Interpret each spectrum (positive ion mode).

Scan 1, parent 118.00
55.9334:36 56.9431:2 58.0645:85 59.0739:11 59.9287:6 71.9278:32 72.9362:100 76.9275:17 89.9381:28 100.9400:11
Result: Reads as inorganic or metal-containing ion. Eluted at 5.8 min.

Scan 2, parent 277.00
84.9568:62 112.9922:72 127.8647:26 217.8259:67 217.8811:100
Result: Reads as inorganic or metal-containing ion. This scan alone may not settle the call. Eluted at 5.8 min.

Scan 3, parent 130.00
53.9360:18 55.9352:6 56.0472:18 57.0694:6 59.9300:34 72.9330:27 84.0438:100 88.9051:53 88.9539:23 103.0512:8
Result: Reads as inorganic or metal-containing ion. This scan alone may not settle the call. Eluted at 5.8 min.

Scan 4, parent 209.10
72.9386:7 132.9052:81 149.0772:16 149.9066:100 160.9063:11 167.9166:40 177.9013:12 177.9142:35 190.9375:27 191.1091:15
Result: Reads as inorganic or metal-containing ion. The spectrum may be mixed. Eluted at 5.8 min.

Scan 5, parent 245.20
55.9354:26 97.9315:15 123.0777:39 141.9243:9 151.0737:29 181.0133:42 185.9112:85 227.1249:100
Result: Reads as inorganic or metal-containing ion. This scan alone may not settle the call. Eluted at 5.8 min.

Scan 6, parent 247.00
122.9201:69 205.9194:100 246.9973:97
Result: Reads as inorganic or metal-containing ion. This scan alone may not settle the call. Eluted at 5.8 min.

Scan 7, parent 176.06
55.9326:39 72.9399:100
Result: Reads as inorganic or metal-containing ion. This scan alone may not settle the call. Eluted at 5.8 min.

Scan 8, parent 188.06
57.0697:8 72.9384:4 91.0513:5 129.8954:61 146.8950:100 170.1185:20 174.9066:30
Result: Reads as inorganic or metal-containing ion. Eluted at 5.8 min.

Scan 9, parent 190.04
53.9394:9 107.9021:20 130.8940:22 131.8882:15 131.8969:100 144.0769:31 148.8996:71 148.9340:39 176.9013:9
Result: Reads as inorganic or metal-containing ion. Eluted at 5.8 min.

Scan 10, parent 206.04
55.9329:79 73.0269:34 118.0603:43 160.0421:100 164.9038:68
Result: Reads as siloxane background ion. This scan alone may not settle the call. Eluted at 5.8 min.

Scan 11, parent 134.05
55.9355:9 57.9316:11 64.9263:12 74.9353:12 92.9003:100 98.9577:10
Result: Reads as inorganic or metal-containing ion. Eluted at 5.8 min.

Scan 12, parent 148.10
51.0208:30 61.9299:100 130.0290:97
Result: Reads as inorganic or metal-containing ion. This scan alone may not settle the call. Eluted at 5.8 min.

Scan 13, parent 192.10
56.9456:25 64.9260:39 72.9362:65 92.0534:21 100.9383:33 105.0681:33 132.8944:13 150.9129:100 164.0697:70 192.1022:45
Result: Reads as inorganic or metal-containing ion. This scan alone may not settle the call. Eluted at 5.8 min.

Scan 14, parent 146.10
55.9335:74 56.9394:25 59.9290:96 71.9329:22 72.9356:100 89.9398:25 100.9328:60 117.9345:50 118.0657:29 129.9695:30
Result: Reads as inorganic or metal-containing ion. Eluted at 5.8 min.

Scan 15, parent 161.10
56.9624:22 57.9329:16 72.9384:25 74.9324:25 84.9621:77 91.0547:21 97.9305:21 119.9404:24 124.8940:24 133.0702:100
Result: Reads as inorganic or metal-containing ion. This scan alone may not settle the call. Eluted at 5.8 min.

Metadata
Organism or sample type: Mus musculus
MS platform: ABI Sciex 5600 TripleTOF
Preparation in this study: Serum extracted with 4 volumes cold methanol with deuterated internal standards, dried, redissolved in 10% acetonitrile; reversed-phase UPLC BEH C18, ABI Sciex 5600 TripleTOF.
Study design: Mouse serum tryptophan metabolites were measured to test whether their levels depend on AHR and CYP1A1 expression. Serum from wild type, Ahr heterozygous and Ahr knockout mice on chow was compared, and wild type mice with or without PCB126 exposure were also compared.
Treatment: untreated control
Material: serum
Genotype: wild type
Run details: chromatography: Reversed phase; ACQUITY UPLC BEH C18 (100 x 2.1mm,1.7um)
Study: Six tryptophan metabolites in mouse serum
